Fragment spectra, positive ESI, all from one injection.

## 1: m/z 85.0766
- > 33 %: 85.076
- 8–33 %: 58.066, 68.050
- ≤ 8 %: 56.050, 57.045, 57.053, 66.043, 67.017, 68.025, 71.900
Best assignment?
Mass differences fit NH3 to 68.050, HCN to 58.066. RT = 52.0 min

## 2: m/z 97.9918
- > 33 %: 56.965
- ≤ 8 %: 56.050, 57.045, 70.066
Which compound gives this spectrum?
Likely inorganic or metal-containing ion. A better scan would help confirm this. Confidence 0.78. RT = 52.0 min

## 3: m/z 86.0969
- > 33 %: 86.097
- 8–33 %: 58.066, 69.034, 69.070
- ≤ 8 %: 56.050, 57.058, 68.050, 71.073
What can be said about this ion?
Mass differences fit NH3 to 69.070, C2H4 to 58.066. RT = 52.0 min

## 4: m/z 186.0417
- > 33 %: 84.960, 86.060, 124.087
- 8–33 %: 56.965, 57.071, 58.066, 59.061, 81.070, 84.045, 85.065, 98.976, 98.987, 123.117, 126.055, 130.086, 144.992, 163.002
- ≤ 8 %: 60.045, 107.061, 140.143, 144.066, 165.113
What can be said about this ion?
Small ions: 126.055 C6H8NO2+, 107.061 C6H7N2+, 84.045 C4H6NO+, 81.070 C6H9+. Commonly read as 84.045 (glutamate or glutamine fragment), though other structures fit. RT = 52.1 min

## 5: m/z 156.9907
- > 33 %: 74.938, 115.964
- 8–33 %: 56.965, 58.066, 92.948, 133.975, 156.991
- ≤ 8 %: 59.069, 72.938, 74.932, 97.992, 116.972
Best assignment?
Likely inorganic or metal-containing ion. Confidence 0.80. RT = 52.1 min

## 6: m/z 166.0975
- > 33 %: 124.087 [C6H10N3+]
- 8–33 %: 120.081, 166.097 [C8H12N3O+ precursor]
- ≤ 8 %: 56.965, 125.071 [C6H9N2O+], 142.967
Best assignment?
C8H12N3O+; most likely C8H11N3O as [M+H]+. No structure assigned. Likely class: Organonitrogen compounds. Confidence 0.87. RT = 52.1 min

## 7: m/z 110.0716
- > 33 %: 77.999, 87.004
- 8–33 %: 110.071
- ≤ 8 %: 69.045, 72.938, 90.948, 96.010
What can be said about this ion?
C5H8N3+; most likely C5H7N3 as [M+H]+. No structure assigned. Much of the strong signal is not assigned to this ion. RT = 52.1 min

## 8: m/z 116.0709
- > 33 %: 70.066 [C4H8N+], 74.097
- 8–33 %: 74.938, 116.071 [C5H10NO2+ precursor]
- ≤ 8 %: 98.072
What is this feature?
Likely Proline, O=C(O)C1CCCN1 or a close isomer (C5H9NO2, [M+H]+). Likely class: Carboxylic acids and derivatives. Confidence 0.81. RT = 52.1 min.
Chance of each structure for C5H9NO2 [M+H]+: 50% Proline, O=C(O)C1CCCN1; 3% 2-(prop-1-enylamino)acetic acid, CC=CNCC(=O)O; 47% other

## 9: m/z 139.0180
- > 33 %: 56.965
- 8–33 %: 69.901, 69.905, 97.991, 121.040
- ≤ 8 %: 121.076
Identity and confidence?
Probably not a sample metabolite as such: calcium adduct ion, CaC4H7N2O+. Confidence 0.92. RT = 52.1 min

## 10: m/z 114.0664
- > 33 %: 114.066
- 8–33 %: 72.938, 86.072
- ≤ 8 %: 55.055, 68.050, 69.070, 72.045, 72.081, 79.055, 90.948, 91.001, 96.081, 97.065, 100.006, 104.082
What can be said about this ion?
Ion formula C4H8N3O+; adduct and structure open. RT = 52.1 min

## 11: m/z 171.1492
- > 33 %: 72.045 [C3H6NO+], 88.953, 89.071 [C3H9N2O+], 171.149 [C9H19N2O+ precursor]
- 8–33 %: 55.055 [C4H7+], 83.086 [C6H11+]
- ≤ 8 %: 56.965, 84.045 [C4H6NO+], 98.975, 106.963, 110.012, 119.018, 128.023, 129.979
Annotation?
[M+H]+ of C9H18N2O; best candidate, uncertain: 3-Cyclohexyl-1,1-dimethylurea, CN(C)C(=O)NC1CCCCC1. Confidence 0.56. RT = 52.1 min.
Chance of each structure for C9H18N2O [M+H]+: 56% 3-Cyclohexyl-1,1-dimethylurea, CN(C)C(=O)NC1CCCCC1; 44% other

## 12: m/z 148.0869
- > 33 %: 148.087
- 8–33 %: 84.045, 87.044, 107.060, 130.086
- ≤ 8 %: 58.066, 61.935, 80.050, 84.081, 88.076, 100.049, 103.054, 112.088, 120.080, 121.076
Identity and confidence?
Ion formula probably C8H10N3+. Possibly formed in the source. RT = 52.1 min

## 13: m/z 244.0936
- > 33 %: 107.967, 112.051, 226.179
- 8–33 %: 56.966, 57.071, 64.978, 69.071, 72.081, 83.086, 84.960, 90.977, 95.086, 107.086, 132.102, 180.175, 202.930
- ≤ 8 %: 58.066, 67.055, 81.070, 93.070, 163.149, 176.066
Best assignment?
Ion formula probably C12H15NNaO3+. Another ion of the same compound would help confirm this. Much of the strong signal is not assigned to this ion. RT = 52.2 min

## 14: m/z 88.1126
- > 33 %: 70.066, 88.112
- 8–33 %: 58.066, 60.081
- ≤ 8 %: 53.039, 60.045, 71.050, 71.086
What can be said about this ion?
C5H14N+; most likely C5H13N as [M+H]+. No structure assigned. RT = 52.2 min

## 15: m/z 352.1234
- > 33 %: 121.028 [C7H5O2+], 274.091
- 8–33 %: 60.045 [C2H6NO+], 123.044 [C7H7O2+], 150.055 [C8H8NO2+], 151.039 [C8H7O3+], 167.033 [C8H7O4+], 179.034 [C9H7O4+], 197.044, 334.112
- ≤ 8 %: 68.050 [C4H6N+], 81.034 [C5H5O+], 84.045 [C4H6NO+], 85.029 [C4H5O2+], 103.039 [C4H7O3+], 112.040 [C5H6NO2+], 136.039 [C7H6NO2+], 196.060, 214.071 [C9H12NO5+], 232.081 [C9H14NO6+], 256.080, 292.103 [C11H18NO8+]
What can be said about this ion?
C13H22NO10+; most likely C13H21NO10 as [M+H]+. No structure assigned. Likely class: Organooxygen compounds. Confidence 0.94. RT = 52.2 min.
Chance of each structure for C13H21NO10 [M+H]+: 28% N-Acetyl-9-O-acetylneuraminic acid, CC(=O)NC1C(O)CC(O)(C(=O)O)OC1C(O)C(O)COC(C)=O; 12% CC(=O)NC1C(OC(C)=O)CC(O)(C(=O)O)OC1C(O)C(O)CO; 7% 7-O-Acetyl-N-acetylneuraminic acid, CC(=O)NC1C(O)CC(O)(C(=O)O)OC1C(OC(C)=O)C(O)CO; 4% CC(=O)NC1C(O)CC(OC(C)=O)(C(=O)O)OC1C(O)C(O)CO; 3% CC(=O)N(C(C)=O)C1C(O)CC(O)(C(=O)O)OC1C(O)C(O)CO; 46% other

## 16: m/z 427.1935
- > 33 %: 427.192 [C19H32NaO9+ precursor]
- 8–33 %: 237.110 [C11H18NaO4+], 323.145
- ≤ 8 %: 59.999, 64.978, 195.063 [C8H12NaO4+], 209.984, 213.073 [C8H14NaO5+], 230.835, 299.111 [C12H20NaO7+], 342.792
What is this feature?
C19H32NaO9+; most likely C19H32O9 as [M+Na]+. No structure assigned. Likely class: Carboxylic acids and derivatives. Confidence 0.96. RT = 52.3 min.
Chance of each structure for C19H32O9 [M+Na]+: 20% CC(O)CC(=O)OC(C)CC(=O)OC(C)CC(=O)OC(C)CC(=O)OC(C)C (in silico); 80% other

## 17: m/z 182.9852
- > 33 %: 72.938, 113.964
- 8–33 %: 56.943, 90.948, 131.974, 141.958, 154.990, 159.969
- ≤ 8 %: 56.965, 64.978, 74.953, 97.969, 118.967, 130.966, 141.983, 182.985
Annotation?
Likely inorganic or metal-containing ion. Confidence 0.80. RT = 52.3 min

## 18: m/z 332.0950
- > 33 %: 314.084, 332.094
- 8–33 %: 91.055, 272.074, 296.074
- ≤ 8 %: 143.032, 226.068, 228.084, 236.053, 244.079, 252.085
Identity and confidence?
Ion formula C11H19NNaO9+; adduct and structure open. RT = 52.3 min

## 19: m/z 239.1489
- > 33 %: 56.965, 89.060 [C4H9O2+], 133.086 [C6H13O3+]
- 8–33 %: 57.070 [C4H9+], 64.978, 69.071 [C5H9+], 81.070 [C6H9+], 84.960, 95.086 [C7H11+], 174.901, 174.991, 192.911
- ≤ 8 %: 62.982, 67.055 [C5H7+], 98.976, 128.953, 131.002, 156.890, 156.980, 193.002, 215.927, 216.054
Identity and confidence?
[M+H]+ of C10H22O6; best candidate, uncertain: pentaethylene glycol, OCCOCCOCCOCCOCCO. Confidence 0.63. RT = 52.3 min.
Chance of each structure for C10H22O6 [M+H]+: 63% pentaethylene glycol, OCCOCCOCCOCCOCCO; 37% other

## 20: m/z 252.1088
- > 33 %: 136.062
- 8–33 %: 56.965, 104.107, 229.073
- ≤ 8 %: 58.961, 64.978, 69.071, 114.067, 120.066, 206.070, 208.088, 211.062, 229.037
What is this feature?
Tentative formulas, best first: C10H14N5O3+ 0.37. Small ions: 136.062 C5H6N5+, 114.067 C4H8N3O+, 104.107 C5H14NO+. Commonly read as 136.062 (protonated adenine), 104.107 (choline), though other structures fit. RT = 52.3 min

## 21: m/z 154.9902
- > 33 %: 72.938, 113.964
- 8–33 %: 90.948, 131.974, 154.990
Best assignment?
Likely inorganic or metal-containing ion. Confidence 0.80. RT = 52.4 min

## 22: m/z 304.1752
- > 33 %: 113.060 [C6H9O2+]
- 8–33 %: 69.034 [C4H5O+], 91.054 [C7H7+], 215.127
- ≤ 8 %: 58.066
Which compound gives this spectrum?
[M+NH4]+ of C14H22O6, probably C=C(C)C(=O)OCCOCCOCCOC(=O)C(=C)C. Likely class: Carboxylic acids and derivatives. Confidence 0.74. RT = 52.5 min.
Chance of each structure for C14H22O6 [M+NH4]+: 74% C=C(C)C(=O)OCCOCCOCCOC(=O)C(=C)C; 26% other

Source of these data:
MS platform: Q Exactive Plus
Method: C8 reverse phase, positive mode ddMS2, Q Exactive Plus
Run type: blank
Data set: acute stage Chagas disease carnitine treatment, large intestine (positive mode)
